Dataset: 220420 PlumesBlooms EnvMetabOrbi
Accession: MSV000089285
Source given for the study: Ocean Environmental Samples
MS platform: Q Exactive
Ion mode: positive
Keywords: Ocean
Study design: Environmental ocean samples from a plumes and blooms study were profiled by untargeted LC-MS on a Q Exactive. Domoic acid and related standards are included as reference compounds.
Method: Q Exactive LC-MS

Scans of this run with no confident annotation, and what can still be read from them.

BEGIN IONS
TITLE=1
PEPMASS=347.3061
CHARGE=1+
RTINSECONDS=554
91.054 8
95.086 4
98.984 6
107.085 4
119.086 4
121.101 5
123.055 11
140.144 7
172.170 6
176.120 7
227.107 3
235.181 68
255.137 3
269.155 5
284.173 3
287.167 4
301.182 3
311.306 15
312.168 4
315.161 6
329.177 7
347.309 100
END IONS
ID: Fragments with one fitting formula: 172.170 C10H22NO+, 140.144 C9H18N+, 123.055 C6H7N2O+, 121.101 C9H13+, 119.086 C9H11+, 107.085 C8H11+, 95.086 C7H11+, 91.054 C7H7+. Formula candidates: C22H39N2O+ (score 0.35, explains 64%).

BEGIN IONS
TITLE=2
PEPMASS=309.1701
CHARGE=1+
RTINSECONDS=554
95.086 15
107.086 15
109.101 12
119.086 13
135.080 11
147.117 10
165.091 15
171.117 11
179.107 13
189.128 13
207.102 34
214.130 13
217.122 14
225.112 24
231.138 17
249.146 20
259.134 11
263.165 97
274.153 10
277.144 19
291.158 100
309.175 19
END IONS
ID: Best ion formula, uncertain: C17H25O5+. This scan alone may not settle the call. Estimated probability 0.77.
Assigned peaks: 95.086 C7H11+ | 107.086 C8H11+ | 109.101 C8H13+ | 119.086 C9H11+ | 135.080 C9H11O+ | 147.117 C11H15+ | 165.091 C10H13O2+ | 171.117 C13H15+ | 179.107 C11H15O2+ | 189.128 C13H17O+ | 207.102 C12H15O3+ | 217.122 C14H17O2+ (C3H8O3 lost) | 225.112 C12H17O4+ (C5H8O lost) | 231.138 C15H19O2+ (C2H6O3 lost) | 259.134 C16H19O3+ (CH6O2 lost) | 263.165 C16H23O3+ (CH2O2 lost) | 277.144 C16H21O4+ (CH4O lost)

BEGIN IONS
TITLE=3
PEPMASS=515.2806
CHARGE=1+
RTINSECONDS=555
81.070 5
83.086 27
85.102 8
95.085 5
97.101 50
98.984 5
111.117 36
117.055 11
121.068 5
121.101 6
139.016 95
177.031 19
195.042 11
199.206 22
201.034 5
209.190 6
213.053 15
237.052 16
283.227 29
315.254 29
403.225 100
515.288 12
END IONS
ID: Fragments with one fitting formula: 121.101 C9H13+, 117.055 C5H9O3+, 111.117 C8H15+, 97.101 C7H13+, 95.085 C7H11+, 85.102 C6H13+, 83.086 C6H11+. Formula candidates: C28H44NaO5S+ (score 0.12, explains 100%).

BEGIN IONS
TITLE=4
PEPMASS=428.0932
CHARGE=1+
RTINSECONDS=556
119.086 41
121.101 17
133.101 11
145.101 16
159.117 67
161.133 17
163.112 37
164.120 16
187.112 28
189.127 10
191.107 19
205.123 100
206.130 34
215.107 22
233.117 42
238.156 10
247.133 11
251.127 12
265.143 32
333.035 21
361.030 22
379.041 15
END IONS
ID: Fragments with one fitting formula: 163.112 C11H15O+, 161.133 C12H17+, 159.117 C12H15+, 145.101 C11H13+, 133.101 C10H13+, 121.101 C9H13+, 119.086 C9H11+.

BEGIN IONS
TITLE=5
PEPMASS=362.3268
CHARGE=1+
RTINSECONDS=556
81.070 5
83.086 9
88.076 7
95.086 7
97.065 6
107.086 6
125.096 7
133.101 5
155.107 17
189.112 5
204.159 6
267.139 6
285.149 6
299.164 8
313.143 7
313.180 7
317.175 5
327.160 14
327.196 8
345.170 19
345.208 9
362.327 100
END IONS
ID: Best ion formula, uncertain: C20H44NO4+. This ion alone may not settle the call.

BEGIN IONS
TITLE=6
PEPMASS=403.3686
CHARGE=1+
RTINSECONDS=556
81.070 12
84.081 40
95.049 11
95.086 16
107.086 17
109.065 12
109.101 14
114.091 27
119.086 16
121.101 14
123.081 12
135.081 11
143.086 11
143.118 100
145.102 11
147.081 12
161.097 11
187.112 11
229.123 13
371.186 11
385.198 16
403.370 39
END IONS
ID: Likely formula C26H46N2O ([M+H]+, ion C26H47N2O+). Class: Prenol lipids. This scan alone may not settle the call. Estimated probability 0.90.
Assigned peaks: 81.070 C6H9+ | 84.081 C5H10N+ | 95.049 C6H7O+ | 95.086 C7H11+ | 107.086 C8H11+ | 109.065 C7H9O+ | 109.101 C8H13+ | 114.091 C6H12NO+ | 119.086 C9H11+ | 121.101 C9H13+ | 123.081 C8H11O+ | 135.081 C9H11O+ | 143.086 C11H11+ | 143.118 C7H15N2O+ | 145.102 C11H13+ | 147.081 C10H11O+ | 161.097 C11H13O+ | 187.112 C13H15O+ | 403.370 C26H47N2O+ precursor
Ranked candidates for C26H46N2O [M+H]+: 0.09 CC(=O)NCCCCNCC=C(C)CCC=C(C)CCC=C(C)CCC=C(C)C (in silico) | 0.03 C=C1CCC2C(C)(C)CCCC2(C)C1CCC(C)=CCNCCCCNC(C)=O (in silico) | 0.88 other

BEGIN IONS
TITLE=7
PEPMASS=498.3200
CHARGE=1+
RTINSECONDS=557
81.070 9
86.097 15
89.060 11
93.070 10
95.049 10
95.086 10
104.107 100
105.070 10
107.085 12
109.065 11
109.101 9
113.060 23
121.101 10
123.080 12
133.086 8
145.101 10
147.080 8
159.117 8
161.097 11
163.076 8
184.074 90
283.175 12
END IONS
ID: Likely formula C23H48NO8P ([M+H]+, ion C23H49NO8P+). This scan alone may not settle the call. Estimated probability 0.91.
Assigned peaks: 81.070 C6H9+ | 86.097 C5H12N+ | 89.060 C4H9O2+ | 93.070 C7H9+ | 95.049 C6H7O+ | 95.086 C7H11+ | 104.107 C5H14NO+ | 105.070 C8H9+ | 107.085 C8H11+ | 109.065 C7H9O+ | 109.101 C8H13+ | 113.060 C6H9O2+ | 121.101 C9H13+ | 123.080 C8H11O+ | 133.086 C6H13O3+ | 145.101 C11H13+ | 147.080 C10H11O+ | 159.117 C12H15+ | 161.097 C11H13O+ | 163.076 C10H11O2+ | 184.074 C5H15NO4P+

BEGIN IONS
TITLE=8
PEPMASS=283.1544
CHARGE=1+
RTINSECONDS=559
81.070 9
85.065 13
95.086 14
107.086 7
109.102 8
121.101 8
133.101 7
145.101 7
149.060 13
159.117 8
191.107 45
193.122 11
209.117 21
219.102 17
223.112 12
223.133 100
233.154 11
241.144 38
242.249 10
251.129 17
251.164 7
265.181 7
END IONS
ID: Likely formula C15H22O5 ([M+H]+, ion C15H23O5+). Estimated probability 0.84.
Assigned peaks: 81.070 C6H9+ | 85.065 C5H9O+ | 95.086 C7H11+ | 107.086 C8H11+ | 109.102 C8H13+ | 121.101 C9H13+ | 133.101 C10H13+ | 145.101 C11H13+ | 149.060 C9H9O2+ | 159.117 C12H15+ | 191.107 C12H15O2+ (C3H8O3 lost) | 193.122 C12H17O2+ (C3H6O3 lost) | 209.117 C12H17O3+ (C3H6O2 lost) | 219.102 C13H15O3+ (C2H8O2 lost) | 223.133 C13H19O3+ (C2H4O2 lost) | 241.144 C13H21O4+ (C2H2O lost) | 251.129 C14H19O4+ (CH4O lost)
